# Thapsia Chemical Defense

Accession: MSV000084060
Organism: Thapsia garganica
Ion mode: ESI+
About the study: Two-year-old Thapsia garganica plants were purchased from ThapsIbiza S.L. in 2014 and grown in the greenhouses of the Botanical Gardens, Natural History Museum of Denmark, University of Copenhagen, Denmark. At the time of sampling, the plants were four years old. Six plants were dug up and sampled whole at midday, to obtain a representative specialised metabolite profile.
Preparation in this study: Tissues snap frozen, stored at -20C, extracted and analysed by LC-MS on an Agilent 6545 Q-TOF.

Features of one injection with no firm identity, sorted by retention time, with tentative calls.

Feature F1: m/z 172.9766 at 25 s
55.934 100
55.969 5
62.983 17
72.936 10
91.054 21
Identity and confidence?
Reads as inorganic or metal-containing ion.

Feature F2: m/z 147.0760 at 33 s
41.038 53 C3H5+
45.033 5 C2H5O+
55.017 7 C3H3O+
55.054 6 C4H7+
56.049 100 C3H6N+
77.038 7
83.061 5 C4H7N2+
84.044 39 C4H6NO+
92.900 5
104.048 5
Annotation?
Likely Glutamine, NC(=O)CCC(N)C(=O)O (C5H10N2O3, [M+H]+). Class: Carboxylic acids and derivatives.
Possible structures for C5H10N2O3 [M+H]+ (probability): Glutamine, NC(=O)CCC(N)C(=O)O (87%); none of these (13%)

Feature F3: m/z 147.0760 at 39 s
41.038 64 C3H5+
43.053 8 C3H7+
44.012 13 CH2NO+
44.027 3
44.048 7
56.049 100 C3H6N+
66.034 13 C4H4N+
77.037 12
84.045 38 C4H6NO+
93.069 10
Identity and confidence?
Likely Glutamine, NC(=O)CCC(N)C(=O)O (C5H10N2O3, [M+H]+). Class: Carboxylic acids and derivatives.
Possible structures for C5H10N2O3 [M+H]+ (probability): Glutamine, NC(=O)CCC(N)C(=O)O (86%); none of these (14%)

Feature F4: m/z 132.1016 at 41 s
41.038 52 C3H5+
43.054 42 C3H7+
44.048 84
45.033 38 C2H5O+
69.069 83 C5H9+
69.086 11
70.028 17 C3H4NO+
86.095 100 C5H12N+
117.056 52
118.059 10
Which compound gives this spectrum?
[M+H]+ of C6H13NO2; a weak lead is Isoleucine, CCC(C)C(N)C(=O)O or something close to it. Class: Carboxylic acids and derivatives.
Possible structures for C6H13NO2 [M+H]+ (probability): Isoleucine, CCC(C)C(N)C(=O)O (63%); Leucine, CC(C)CC(N)C(=O)O (16%); none of these (21%)

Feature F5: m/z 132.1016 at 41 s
41.037 87 C3H5+
42.032 44
44.050 64 C2H6N+
45.032 40
55.054 52 C4H7+
56.049 100 C3H6N+
56.955 42
70.066 39 C4H8N+
78.032 42
90.046 87
What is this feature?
[M+H]+ of C6H13NO2; a weak lead is Isoleucine, CCC(C)C(N)C(=O)O or something close to it.
Possible structures for C6H13NO2 [M+H]+ (probability): Isoleucine, CCC(C)C(N)C(=O)O (56%); none of these (44%)

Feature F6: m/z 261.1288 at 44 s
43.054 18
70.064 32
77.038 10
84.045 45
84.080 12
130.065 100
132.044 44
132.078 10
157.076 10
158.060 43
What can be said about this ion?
Fragments with one fitting formula: 84.045 C4H6NO+, 43.054 C3H7+. Possible markers: 84.045 (glutamate or glutamine fragment).

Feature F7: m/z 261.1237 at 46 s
58.065 13 C3H8N+
70.064 19 C4H8N+
82.064 32 C5H8N+
84.044 16 C4H6NO+
116.071 24 C5H10NO2+
117.057 16 C8H7N+•
130.066 100 C9H8N+
132.044 51 C8H6NO+
146.060 18 C9H8NO+
158.059 28 C10H8NO+
What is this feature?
Likely formula C14H16N2O3 ([M+H]+, ion C14H17N2O3+).

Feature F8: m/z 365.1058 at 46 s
112.037 2
167.070 1 C9H11O3+
185.041 14 C6H10NaO5+
203.051 8 C6H12NaO6+
221.051 2
250.962 2
278.983 2
282.110 2
330.131 2
365.105 100 C12H22NaO11+ (precursor)
What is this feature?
Likely formula C12H22O11 ([M+Na]+, ion C12H22NaO11+).
